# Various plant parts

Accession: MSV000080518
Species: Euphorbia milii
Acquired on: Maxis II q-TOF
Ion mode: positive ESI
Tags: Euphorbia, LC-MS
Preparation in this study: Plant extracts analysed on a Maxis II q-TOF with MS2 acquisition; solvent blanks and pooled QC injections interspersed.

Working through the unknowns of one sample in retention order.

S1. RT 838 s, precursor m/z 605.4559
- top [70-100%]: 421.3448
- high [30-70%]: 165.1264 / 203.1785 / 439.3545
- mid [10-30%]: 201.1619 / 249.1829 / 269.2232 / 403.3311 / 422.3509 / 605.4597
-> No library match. Candidate ion formulas, none certain: C40H61O4+ (score 0.39, explains 93%).

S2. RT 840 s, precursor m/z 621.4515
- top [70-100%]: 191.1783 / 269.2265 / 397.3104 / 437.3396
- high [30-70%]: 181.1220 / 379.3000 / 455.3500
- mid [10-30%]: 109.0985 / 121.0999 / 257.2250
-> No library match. Formula: undetermined.

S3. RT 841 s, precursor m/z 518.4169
- top [70-100%]: 501.3932 [C32H53O4+]
- high [30-70%]: 441.3717 [C30H49O2+]
- mid [10-30%]: 233.1879 [C16H25O+] / 377.2676 [C23H37O4+] / 423.3612 [C30H47O+] / 483.3783 [C32H51O3+] / 502.3965
- low [0-10%]: 191.1787 [C14H23+] / 261.1859 [C17H25O2+] / 442.3775
-> Best ion formula, uncertain: C32H56NO4+. This scan alone may not settle the call.

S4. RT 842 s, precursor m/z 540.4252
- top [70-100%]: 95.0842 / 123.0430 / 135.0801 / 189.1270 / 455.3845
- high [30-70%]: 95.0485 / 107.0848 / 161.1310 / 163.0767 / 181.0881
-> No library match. Formula: undetermined.

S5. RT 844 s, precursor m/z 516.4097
- top [70-100%]: 439.3564 [C30H47O2+] / 499.3764 [C32H51O4+]
- high [30-70%]: 243.1592 [C13H23O4+] / 313.2723 [C19H37O3+] / 481.3781
- mid [10-30%]: 181.1209 [C11H17O2+] / 189.1646 [C14H21+] / 191.1781 [C14H23+] / 440.3587 / 482.3823
-> Best ion formula, uncertain: C32H54NO4+. This scan alone may not settle the call.

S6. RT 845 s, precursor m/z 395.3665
- top [70-100%]: 395.3666 [precursor]
- mid [10-30%]: 145.1010 [C11H13+] / 159.1165 [C12H15+]
- low [0-10%]: 81.0698 [C6H9+] / 95.0851 [C7H11+] / 133.1003 / 147.1172 [C11H15+] / 151.1106 / 173.1327 [C13H17+] / 255.2100 [C19H27+]
-> Best ion formula, uncertain: C29H47+. Class: Steroids and steroid derivatives.
Ranked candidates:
  Ikshusterol, CCC(CCC(C)C1CCC2C3C(O)C=C4CC(O)CCC4(C)C3CCC12C)C(C)C as [M+H-2H2O]+ 0.19
  Stigmast-4-ene-3,6-diol, CCC(CCC(C)C1CCC2C3CC(O)C4=CC(O)CCC4(C)C3CCC12C)C(C)C as [M+H-2H2O]+ 0.04
  CCC(CCC(C)C1CCC2C3C=CC4=CC=CCC4(C)C3CCC12C)C(C)C as [M+H]+ 0.04
  other 0.73

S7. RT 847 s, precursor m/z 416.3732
- top [70-100%]: 95.0852 [C7H11+] / 97.1008 [C7H13+] / 109.1007 [C8H13+] / 305.3190 [C22H41+]
- high [30-70%]: 81.0700 [C6H9+] / 83.0856 [C6H11+] / 111.1161 [C8H15+] / 123.1161 [C9H15+] / 137.1318 [C10H17+] / 151.1482 [C11H19+]
-> Likely formula C24H46O4 ([M+NH4]+, ion C24H50NO4+).

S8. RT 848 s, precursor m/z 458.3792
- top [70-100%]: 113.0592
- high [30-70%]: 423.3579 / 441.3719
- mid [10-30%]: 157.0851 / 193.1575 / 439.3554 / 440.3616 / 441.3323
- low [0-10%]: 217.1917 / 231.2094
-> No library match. Formula: undetermined.

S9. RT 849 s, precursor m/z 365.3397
- top [70-100%]: 95.0851 [C7H11+] / 151.1099 [C10H15O+] / 169.0861
- high [30-70%]: 97.1005 [C7H13+] / 109.1010 [C8H13+] / 111.1164 [C8H15+] / 123.0799 [C8H11O+] / 123.1156 [C9H15+]
- mid [10-30%]: 81.0682 [C6H9+] / 305.3208 [C22H41+]
-> Best ion formula, uncertain: C24H45O2+. This scan alone may not settle the call.

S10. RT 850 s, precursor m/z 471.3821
- top [70-100%]: 471.3807 [precursor]
- high [30-70%]: 411.3617 [C29H47O+]
- mid [10-30%]: 173.1315 [C13H17+] / 191.1430 [C13H19O+] / 219.2105 [C16H27+] / 393.3524 [C29H45+]
- low [0-10%]: 95.0843 [C7H11+] / 109.1011 [C8H13+] / 412.3666 / 453.3358
-> Best ion formula, uncertain: C31H51O3+.

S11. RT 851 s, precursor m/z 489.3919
- top [70-100%]: 471.3824 [C31H51O3+]
- high [30-70%]: 489.3945 [precursor]
- mid [10-30%]: 393.3525 [C29H45+] / 411.3611 [C29H47O+] / 453.3714 [C31H49O2+] / 472.3843
- low [0-10%]: 147.1172 [C11H15+] / 149.1311 / 207.2099 [C15H27+] / 412.3632
-> Best ion formula, uncertain: C31H53O4+.

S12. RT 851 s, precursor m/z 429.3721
- top [70-100%]: 411.3606 [C29H47O+]
- high [30-70%]: 429.3714 [precursor]
- mid [10-30%]: 393.3489 [C29H45+] / 412.3614
- low [0-10%]: 83.0854 [C6H11+] / 95.0856 [C7H11+] / 109.1016 [C8H13+] / 159.1172 [C12H15+] / 177.1269 [C12H17O+] / 221.2243 [C16H29+]
-> Likely formula C29H48O2 ([M+H]+, ion C29H49O2+).
Ranked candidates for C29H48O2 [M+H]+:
  CCC(CCC(C)C1CCC2C3C(=O)C=C4CC(O)CCC4(C)C3CCC12C)C(C)C 0.10
  CCC(CCC(C)C1CCC2C3C(C=O)=C4CC(O)CCC4(C)C3CCC12C)C(C)C 0.08
  Stigmastane-3,6-dione, CCC(CCC(C)C1CCC2C3CC(=O)C4CC(=O)CCC4(C)C3CCC12C)C(C)C 0.04
  other 0.78

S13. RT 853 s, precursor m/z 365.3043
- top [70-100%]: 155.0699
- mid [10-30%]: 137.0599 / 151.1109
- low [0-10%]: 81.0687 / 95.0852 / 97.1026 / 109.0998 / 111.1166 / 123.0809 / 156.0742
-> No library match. Candidate ion formulas, none certain: C23H41O3+ (score 0.77, explains 90%). Under C23H41O3+: assigned ions: 155.0699 C8H11O3+, 151.1109 C10H15O+, 137.0599 C8H9O2+, 109.0998 C8H13+, 97.1026 C7H13+, 95.0852 C7H11+.

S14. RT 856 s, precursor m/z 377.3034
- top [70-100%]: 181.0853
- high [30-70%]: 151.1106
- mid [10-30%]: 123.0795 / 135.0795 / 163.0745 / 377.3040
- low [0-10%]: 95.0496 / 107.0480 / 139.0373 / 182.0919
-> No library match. Candidate ion formulas, none certain: C24H41O3+ (score 0.87, explains 91%). Under C24H41O3+: fragment formulas: 181.0853 C10H13O3+, 163.0745 C10H11O2+, 151.1106 C10H15O+, 139.0373 C7H7O3+, 135.0795 C9H11O+, 123.0795 C8H11O+, 107.0480 C7H7O+, 95.0496 C6H7O+.

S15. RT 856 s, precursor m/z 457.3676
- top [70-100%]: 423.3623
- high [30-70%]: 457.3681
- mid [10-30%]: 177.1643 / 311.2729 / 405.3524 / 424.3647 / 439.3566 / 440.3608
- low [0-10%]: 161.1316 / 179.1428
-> Ion formula C30H49O3+; adduct and structure open. This scan alone may not settle the call.

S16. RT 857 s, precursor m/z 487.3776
- top [70-100%]: 487.3804 [precursor]
- high [30-70%]: 409.3469 [C29H45O+] / 427.3567 [C29H47O2+]
- mid [10-30%]: 159.1170 [C12H15+] / 259.1660 [C17H23O2+] / 469.3658 [C31H49O3+] / 470.3721
- low [0-10%]: 109.0994 [C8H13+] / 111.1181 [C8H15+] / 471.3670
-> Ion formula C31H51O4+; adduct and structure open. This scan alone may not settle the call.

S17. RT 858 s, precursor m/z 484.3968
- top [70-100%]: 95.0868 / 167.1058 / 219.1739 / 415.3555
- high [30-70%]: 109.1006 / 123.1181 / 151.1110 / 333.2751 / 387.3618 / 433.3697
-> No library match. Formula: undetermined. Low-mass fragments fit 123.1181 C9H15+, 95.0868 C7H11+.

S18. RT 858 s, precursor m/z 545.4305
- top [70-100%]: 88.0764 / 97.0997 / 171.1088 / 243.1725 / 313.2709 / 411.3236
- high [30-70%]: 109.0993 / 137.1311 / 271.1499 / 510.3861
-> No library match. Formula: undetermined. Low-mass fragments fit 97.0997 C7H13+, 88.0764 C4H10NO+.

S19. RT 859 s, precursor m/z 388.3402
- top [70-100%]: 129.0544 [C6H9O3+]
- high [30-70%]: 147.0649 [C6H11O4+]
- mid [10-30%]: 101.0590 [C5H9O2+] / 111.0446 [C6H7O2+] / 149.0231 / 241.1800 / 259.1903 [C14H27O4+] / 371.3149 [C22H43O4+]
- low [0-10%]: 130.0574 / 169.1208 [C10H17O2+]
-> [M+NH4]+ of C22H42O4, probably Di(2-ethylhexyl) adipate, CCCCC(CC)COC(=O)CCCCC(=O)OCC(CC)CCCC.
Ranked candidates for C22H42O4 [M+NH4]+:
  Di(2-ethylhexyl) adipate, CCCCC(CC)COC(=O)CCCCC(=O)OCC(CC)CCCC 0.71
  Dioctyl adipate, CCCCCCCCOC(=O)CCCCC(=O)OCCCCCCCC 0.13
  bis(6-methylheptyl) hexanedioate, CC(C)CCCCCOC(=O)CCCCC(=O)OCCCCCC(C)C 0.03
  bis(2,2,4-trimethylpentyl) hexanedioate, CC(C)CC(C)(C)COC(=O)CCCCC(=O)OCC(C)(C)CC(C)C 0.03
  other 0.10

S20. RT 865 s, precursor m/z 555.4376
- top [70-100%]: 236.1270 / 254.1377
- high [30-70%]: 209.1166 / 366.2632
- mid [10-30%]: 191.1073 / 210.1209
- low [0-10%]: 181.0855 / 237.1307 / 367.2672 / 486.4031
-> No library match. Candidate ion formulas, none certain: C31H59N2O6+ (score 0.60, explains 94%). If right, neutral C31H55NO6, [M+NH4]+. Under C31H59N2O6+: peaks explained: 366.2632 C21H36NO4+, 254.1377 C13H20NO4+, 236.1270 C13H18NO3+, 209.1166 C12H17O3+, 191.1073 C12H15O2+, 181.0855 C10H13O3+.

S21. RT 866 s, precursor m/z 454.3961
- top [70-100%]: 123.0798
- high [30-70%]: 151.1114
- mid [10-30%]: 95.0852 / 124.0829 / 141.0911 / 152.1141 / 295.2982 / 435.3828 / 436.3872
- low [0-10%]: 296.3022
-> Best ion formula, uncertain: C28H53O4+. What was isolated is the M+1 isotope of that ion.

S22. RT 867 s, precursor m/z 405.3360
- top [70-100%]: 405.3370 [precursor]
- high [30-70%]: 123.0803 [C8H11O+]
- mid [10-30%]: 95.0851 [C7H11+] / 109.1010 [C8H13+] / 141.0920 [C8H13O2+] / 219.1729 [C15H23O+] / 291.2313 [C19H31O2+] / 359.3299 [C25H43O+] / 377.3385 [C25H45O2+] / 387.3252 [C26H43O2+]
-> Best ion formula, uncertain: C26H45O3+.

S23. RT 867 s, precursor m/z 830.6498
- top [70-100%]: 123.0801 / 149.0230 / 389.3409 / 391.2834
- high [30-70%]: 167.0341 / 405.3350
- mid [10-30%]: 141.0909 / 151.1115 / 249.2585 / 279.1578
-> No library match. Formula: undetermined.

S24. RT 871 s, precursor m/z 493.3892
- top [70-100%]: 149.0955 [C10H13O+]
- mid [10-30%]: 107.0491 [C7H7O+] / 165.0905 [C10H13O2+] / 459.3833
- low [0-10%]: 147.0815 [C10H11O+] / 150.0995 / 151.1130 / 293.2838 / 311.2906 [C20H39O2+] / 493.3894 [precursor]
-> Best ion formula, uncertain: C30H53O5+.

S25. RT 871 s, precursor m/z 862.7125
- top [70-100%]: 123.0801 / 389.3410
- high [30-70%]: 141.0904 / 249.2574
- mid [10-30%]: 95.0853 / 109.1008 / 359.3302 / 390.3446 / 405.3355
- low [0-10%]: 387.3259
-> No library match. Formula: undetermined.

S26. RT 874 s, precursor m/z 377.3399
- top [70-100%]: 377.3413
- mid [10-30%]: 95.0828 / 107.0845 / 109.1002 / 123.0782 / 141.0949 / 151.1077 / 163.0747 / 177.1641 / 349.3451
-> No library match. Candidate ion formulas, none certain: C23H46NaO2+ (score 0.11, explains 78%). Precursor loses CO to 349.3451.

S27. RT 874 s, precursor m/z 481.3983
- top [70-100%]: 421.3471
- high [30-70%]: 397.2740 / 403.3325 [C25H43N2O2+]
- mid [10-30%]: 95.0855 [C7H11+] / 121.1011 / 135.1188 / 151.1088 [C5H15N2O3+] / 161.1327 / 337.2522 / 357.2465
-> Ion formula C28H53N2O4+; adduct and structure open. Another ion of the same compound would help confirm this.

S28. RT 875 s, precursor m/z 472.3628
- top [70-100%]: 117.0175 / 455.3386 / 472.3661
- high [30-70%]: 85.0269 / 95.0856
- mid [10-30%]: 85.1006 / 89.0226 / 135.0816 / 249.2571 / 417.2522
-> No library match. Candidate ion formulas, none certain: C26H50NO6+ (score 0.88, explains 83%). If right, neutral C26H46O6, [M+NH4]+. Under C26H50NO6+: fragments: 455.3386 C26H47O6+, 249.2571 C18H33+, 135.0816 C9H11O+, 117.0175 C4H5O4+, 95.0856 C7H11+, 89.0226 C3H5O3+, 85.1006 C6H13+, 85.0269 C4H5O2+. Precursor loses NH3 to 455.3386.

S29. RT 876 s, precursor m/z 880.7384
- top [70-100%]: 423.3627 [C30H47O+]
- high [30-70%]: 441.3721 [C30H49O2+] / 458.3991 [C30H52NO2+]
- mid [10-30%]: 163.1475 [C12H19+] / 193.1573 [C13H21O+] / 219.2105 [C16H27+] / 405.3512 [C30H45+] / 424.3642
- low [0-10%]: 123.0796 [C8H11O+] / 205.1951 [C15H25+]
-> Best ion formula, uncertain: C56H98NO6+.

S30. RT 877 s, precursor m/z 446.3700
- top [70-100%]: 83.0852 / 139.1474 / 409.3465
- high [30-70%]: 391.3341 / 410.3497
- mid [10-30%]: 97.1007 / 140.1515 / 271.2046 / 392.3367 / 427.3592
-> Best ion formula, uncertain: C29H49O3+. What was isolated is the M+1 isotope of that ion.
